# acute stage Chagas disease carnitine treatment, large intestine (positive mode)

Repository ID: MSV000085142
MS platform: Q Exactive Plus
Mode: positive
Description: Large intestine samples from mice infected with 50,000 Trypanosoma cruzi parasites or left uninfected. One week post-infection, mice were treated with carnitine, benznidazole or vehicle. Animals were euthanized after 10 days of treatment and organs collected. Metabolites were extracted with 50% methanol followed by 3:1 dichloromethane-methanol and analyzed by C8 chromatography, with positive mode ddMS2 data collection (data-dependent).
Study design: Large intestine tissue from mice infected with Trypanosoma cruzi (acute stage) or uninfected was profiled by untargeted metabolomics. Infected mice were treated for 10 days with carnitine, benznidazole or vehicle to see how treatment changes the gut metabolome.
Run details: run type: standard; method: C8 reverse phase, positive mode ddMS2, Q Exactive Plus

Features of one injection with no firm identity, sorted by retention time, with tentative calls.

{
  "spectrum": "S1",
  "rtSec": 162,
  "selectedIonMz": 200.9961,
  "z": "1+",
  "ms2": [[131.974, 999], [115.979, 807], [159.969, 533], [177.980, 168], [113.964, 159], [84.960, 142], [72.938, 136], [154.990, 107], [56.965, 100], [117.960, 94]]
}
Reads as inorganic or metal-containing ion.

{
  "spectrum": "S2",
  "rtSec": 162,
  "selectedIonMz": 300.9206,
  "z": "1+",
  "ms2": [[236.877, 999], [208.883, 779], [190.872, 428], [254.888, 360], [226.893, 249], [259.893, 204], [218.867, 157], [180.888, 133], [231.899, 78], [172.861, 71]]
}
Reads as inorganic or metal-containing ion.

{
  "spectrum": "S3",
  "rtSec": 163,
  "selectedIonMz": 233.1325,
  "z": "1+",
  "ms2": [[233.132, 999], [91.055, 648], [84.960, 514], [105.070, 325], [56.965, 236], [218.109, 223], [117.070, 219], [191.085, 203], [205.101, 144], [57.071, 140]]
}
Best ion formula, uncertain: C18H17+.
Annotated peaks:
  m/z 57.071 C4H9+ (loss of C14H8)
  m/z 91.055 C7H7+ (loss of C11H10)
  m/z 105.070 C8H9+ (loss of C10H8)
  m/z 117.070 C9H9+ (loss of C9H8)
  m/z 191.085 C15H11+ (loss of C3H6)
  m/z 205.101 C16H13+ (loss of C2H4)
  m/z 218.109 C17H14+•
  m/z 233.132 precursor

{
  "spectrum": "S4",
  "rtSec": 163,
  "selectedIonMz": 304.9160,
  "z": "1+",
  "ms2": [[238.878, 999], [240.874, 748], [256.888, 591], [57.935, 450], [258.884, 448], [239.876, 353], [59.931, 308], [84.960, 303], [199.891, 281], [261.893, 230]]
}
Reads as inorganic or metal-containing ion.

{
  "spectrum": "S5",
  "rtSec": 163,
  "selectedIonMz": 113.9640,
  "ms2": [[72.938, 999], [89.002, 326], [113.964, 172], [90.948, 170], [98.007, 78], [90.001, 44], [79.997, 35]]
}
Reads as inorganic or metal-containing ion.

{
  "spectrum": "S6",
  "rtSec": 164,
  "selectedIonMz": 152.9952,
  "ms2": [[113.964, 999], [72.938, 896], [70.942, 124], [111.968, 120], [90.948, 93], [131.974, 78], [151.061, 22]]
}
Reads as inorganic or metal-containing ion.

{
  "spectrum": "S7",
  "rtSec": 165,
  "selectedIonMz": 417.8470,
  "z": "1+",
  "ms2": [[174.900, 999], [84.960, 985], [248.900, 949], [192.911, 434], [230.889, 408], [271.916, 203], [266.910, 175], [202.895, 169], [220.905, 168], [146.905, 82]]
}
Reads as inorganic or metal-containing ion.

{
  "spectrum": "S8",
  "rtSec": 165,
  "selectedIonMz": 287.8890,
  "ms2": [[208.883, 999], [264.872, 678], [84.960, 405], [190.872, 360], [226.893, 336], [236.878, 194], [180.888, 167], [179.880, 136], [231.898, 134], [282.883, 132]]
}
Reads as inorganic or metal-containing ion.

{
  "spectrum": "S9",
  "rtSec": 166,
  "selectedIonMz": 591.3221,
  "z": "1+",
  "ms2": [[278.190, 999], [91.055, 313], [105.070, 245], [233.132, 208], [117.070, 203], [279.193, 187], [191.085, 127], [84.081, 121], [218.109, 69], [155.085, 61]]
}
Best ion formula, uncertain: C38H43N2O4+.
Annotated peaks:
  m/z 84.081 C5H10N+
  m/z 91.055 C7H7+
  m/z 105.070 C8H9+
  m/z 117.070 C9H9+
  m/z 155.085 C12H11+
  m/z 191.085 C15H11+
  m/z 233.132 C18H17+
  m/z 278.190 C20H24N+

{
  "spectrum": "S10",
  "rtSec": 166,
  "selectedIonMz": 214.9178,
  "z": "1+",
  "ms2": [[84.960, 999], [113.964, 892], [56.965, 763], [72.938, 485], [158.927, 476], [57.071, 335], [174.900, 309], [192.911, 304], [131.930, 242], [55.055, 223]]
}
Reads as inorganic or metal-containing ion.

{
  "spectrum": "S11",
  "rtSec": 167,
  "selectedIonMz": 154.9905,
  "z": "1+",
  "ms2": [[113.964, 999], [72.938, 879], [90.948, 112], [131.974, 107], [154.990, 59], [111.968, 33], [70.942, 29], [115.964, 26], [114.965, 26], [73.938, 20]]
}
Reads as inorganic or metal-containing ion.

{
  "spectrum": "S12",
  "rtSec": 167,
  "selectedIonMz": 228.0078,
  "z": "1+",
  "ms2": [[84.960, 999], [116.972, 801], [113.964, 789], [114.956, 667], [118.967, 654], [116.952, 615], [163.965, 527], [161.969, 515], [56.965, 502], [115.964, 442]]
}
Reads as inorganic or metal-containing ion.

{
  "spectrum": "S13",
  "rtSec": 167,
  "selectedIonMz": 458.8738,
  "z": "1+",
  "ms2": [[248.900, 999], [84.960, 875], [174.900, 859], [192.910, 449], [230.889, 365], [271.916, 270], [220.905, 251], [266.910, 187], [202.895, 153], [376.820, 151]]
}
Reads as inorganic or metal-containing ion.

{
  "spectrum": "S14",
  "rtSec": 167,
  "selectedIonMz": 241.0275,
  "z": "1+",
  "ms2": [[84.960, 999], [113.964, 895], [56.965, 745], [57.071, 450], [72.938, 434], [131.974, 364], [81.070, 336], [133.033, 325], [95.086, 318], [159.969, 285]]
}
Probably not a sample metabolite as such: iron adduct ion, FeC8H13N2O3+.

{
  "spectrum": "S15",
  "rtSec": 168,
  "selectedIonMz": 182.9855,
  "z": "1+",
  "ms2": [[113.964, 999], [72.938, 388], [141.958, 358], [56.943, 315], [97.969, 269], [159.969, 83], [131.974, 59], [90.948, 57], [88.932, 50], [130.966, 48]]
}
Reads as inorganic or metal-containing ion.

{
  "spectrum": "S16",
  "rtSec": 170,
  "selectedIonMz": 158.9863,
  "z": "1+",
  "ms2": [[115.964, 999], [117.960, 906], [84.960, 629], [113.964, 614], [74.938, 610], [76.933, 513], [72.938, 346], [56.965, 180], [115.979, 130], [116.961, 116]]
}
Reads as inorganic or metal-containing ion.

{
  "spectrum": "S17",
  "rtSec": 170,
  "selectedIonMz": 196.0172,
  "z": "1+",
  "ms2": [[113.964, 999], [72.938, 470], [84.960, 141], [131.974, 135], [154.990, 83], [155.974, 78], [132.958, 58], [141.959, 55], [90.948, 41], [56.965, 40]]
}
Reads as inorganic or metal-containing ion.

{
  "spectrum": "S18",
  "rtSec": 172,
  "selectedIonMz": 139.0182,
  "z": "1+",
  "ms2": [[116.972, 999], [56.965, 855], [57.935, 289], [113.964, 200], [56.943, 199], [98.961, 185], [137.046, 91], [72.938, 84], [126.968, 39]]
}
Reads as inorganic or metal-containing ion.

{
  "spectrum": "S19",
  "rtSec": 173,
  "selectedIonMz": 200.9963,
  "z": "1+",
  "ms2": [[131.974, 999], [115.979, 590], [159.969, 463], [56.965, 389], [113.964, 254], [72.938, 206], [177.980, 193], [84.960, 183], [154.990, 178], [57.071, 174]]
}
Reads as inorganic or metal-containing ion.

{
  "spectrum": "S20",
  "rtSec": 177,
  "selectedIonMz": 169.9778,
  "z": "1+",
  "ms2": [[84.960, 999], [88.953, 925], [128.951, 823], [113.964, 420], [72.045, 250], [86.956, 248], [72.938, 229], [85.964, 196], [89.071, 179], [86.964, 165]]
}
Unassigned.

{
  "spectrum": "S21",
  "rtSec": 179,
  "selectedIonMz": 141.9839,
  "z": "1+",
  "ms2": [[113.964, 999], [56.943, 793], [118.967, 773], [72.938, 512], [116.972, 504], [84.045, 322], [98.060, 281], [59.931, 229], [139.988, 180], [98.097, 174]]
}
Reads as inorganic or metal-containing ion.

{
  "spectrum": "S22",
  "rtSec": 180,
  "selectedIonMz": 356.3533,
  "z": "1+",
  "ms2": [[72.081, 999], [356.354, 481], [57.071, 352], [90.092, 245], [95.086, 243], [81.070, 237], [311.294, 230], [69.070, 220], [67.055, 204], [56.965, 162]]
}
Best ion formula, uncertain: C22H46NO2+.
Annotated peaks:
  m/z 57.071 C4H9+
  m/z 67.055 C5H7+
  m/z 69.070 C5H9+
  m/z 72.081 C4H10N+
  m/z 81.070 C6H9+
  m/z 90.092 C4H12NO+
  m/z 95.086 C7H11+
  m/z 311.294 C20H39O2+ (loss of C2H7N)
  m/z 356.354 precursor

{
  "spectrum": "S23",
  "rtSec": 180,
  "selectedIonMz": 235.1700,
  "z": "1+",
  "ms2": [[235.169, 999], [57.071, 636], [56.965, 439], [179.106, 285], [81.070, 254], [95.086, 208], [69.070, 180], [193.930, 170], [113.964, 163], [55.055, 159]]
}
Tentatively 3,5-Ditert-butyl-4-hydroxybenzaldehyde, CC(C)(C)c1cc(C=O)cc(C(C)(C)C)c1O or a related isomer (C15H22O2, [M+H]+).
Ranked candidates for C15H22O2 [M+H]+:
  3,5-Ditert-butyl-4-hydroxybenzaldehyde, CC(C)(C)c1cc(C=O)cc(C(C)(C)C)c1O: 0.13
  3,5-Di-tert-butylsalicylaldehyde, CC(C)(C)c1cc(C=O)c(O)c(C(C)(C)C)c1: 0.12
  other: 0.75
Annotated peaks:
  m/z 55.055 C4H7+ (loss of C11H16O2)
  m/z 57.071 C4H9+ (loss of C11H14O2)
  m/z 69.070 C5H9+ (loss of C10H14O2)
  m/z 81.070 C6H9+ (loss of C9H14O2)
  m/z 95.086 C7H11+ (loss of C8H12O2)
  m/z 179.106 C11H15O2+ (loss of C4H8)
  m/z 235.169 precursor

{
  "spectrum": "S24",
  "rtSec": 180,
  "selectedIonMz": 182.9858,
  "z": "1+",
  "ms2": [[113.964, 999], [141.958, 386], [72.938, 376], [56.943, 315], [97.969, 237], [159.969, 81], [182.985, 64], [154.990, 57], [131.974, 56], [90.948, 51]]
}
Reads as inorganic or metal-containing ion.

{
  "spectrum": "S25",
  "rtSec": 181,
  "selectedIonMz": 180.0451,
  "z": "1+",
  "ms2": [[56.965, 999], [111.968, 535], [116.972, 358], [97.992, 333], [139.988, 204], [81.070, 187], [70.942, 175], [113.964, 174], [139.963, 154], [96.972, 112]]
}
Reads as inorganic or metal-containing ion. This scan alone may not settle the call.

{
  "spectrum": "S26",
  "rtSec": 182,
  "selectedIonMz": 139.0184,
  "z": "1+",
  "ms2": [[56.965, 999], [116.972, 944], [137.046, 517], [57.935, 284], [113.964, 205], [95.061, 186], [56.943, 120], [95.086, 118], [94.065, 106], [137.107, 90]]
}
Reads as inorganic or metal-containing ion. This scan alone may not settle the call.

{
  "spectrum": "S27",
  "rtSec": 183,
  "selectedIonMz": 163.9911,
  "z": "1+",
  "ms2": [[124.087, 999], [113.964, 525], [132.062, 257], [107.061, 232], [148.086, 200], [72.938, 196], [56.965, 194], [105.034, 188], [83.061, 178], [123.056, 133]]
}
Probably not a sample metabolite as such: iron adduct ion, FeC5H6N3+. This scan alone may not settle the call.

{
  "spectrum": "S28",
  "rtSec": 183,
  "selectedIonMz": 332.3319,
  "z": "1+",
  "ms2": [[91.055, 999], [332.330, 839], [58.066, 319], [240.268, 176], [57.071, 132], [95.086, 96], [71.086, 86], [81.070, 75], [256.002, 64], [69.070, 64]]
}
[M]+ of C23H42N; probably Benzyl-dimethyl-tetradecylammonium, CCCCCCCCCCCCCC[N+](C)(C)Cc1ccccc1 or a near isomer. Likely class: Benzene and substituted derivatives.
Ranked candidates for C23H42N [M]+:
  Benzyl-dimethyl-tetradecylammonium, CCCCCCCCCCCCCC[N+](C)(C)Cc1ccccc1: 0.83
  other: 0.17
Annotated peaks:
  m/z 57.071 C4H9+
  m/z 58.066 C3H8N+
  m/z 69.070 C5H9+
  m/z 71.086 C5H11+
  m/z 81.070 C6H9+
  m/z 91.055 C7H7+
  m/z 95.086 C7H11+
  m/z 240.268 C16H34N+ (loss of C7H8)
  m/z 332.330 precursor

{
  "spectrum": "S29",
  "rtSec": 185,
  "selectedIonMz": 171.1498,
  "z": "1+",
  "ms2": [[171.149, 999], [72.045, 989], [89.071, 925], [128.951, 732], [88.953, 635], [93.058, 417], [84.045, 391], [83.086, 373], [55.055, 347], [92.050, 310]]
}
Ion C9H19N2O+, likely [M+H]+ of C9H18N2O; structure open. This scan alone may not settle the call.
Annotated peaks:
  m/z 55.055 C4H7+ (loss of C5H12N2O)
  m/z 72.045 C3H6NO+ (loss of C6H13N)
  m/z 83.086 C6H11+ (loss of C3H8N2O)
  m/z 84.045 C4H6NO+ (loss of C5H13N)
  m/z 89.071 C3H9N2O+ (loss of C6H10)
  m/z 92.050 C6H6N+ (loss of C3H13NO)
  m/z 93.058 C6H7N+•
  m/z 171.149 precursor

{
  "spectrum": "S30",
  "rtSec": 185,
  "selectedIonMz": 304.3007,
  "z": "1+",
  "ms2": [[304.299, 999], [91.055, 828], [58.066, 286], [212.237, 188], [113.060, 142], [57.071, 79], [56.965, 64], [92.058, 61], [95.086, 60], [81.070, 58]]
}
[M]+ of C21H38N; probably Benzododecinium, CCCCCCCCCCCC[N+](C)(C)Cc1ccccc1 or a near isomer. Likely class: Benzene and substituted derivatives.
Ranked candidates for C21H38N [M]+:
  Benzododecinium, CCCCCCCCCCCC[N+](C)(C)Cc1ccccc1: 0.44
  other: 0.56
Annotated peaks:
  m/z 57.071 C4H9+
  m/z 58.066 C3H8N+
  m/z 81.070 C6H9+
  m/z 91.055 C7H7+
  m/z 95.086 C7H11+
  m/z 212.237 C14H30N+ (loss of C7H8)
  m/z 304.299 precursor
